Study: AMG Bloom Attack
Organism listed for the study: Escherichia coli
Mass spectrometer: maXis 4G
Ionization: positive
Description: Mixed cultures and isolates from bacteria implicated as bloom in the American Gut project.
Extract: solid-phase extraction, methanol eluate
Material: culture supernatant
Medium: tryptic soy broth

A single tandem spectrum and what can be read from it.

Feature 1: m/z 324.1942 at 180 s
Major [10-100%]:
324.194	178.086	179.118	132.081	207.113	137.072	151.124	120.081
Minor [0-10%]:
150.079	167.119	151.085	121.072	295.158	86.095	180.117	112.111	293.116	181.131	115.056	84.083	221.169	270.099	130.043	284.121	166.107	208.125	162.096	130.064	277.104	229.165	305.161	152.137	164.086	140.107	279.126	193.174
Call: Ion C16H26N3O4+, likely [M+H]+ of C16H25N3O4; structure open. Likely class: Carboxylic acids and derivatives. A better scan would help confirm this. Estimated probability 0.82.
Peaks:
86.095 C5H12N+
112.111 C7H14N+
120.081 C8H10N+
130.064 C9H8N+
132.081 C9H10N+
137.072 C7H9N2O+
140.107 C8H14NO+
151.085 C8H11N2O+
151.124 C9H15N2+
166.107 C6H16NO4+
167.119 C9H15N2O+
178.086 C10H12NO2+
179.118 C10H15N2O+
207.113 C11H15N2O2+
324.194 C16H26N3O4+ (precursor)
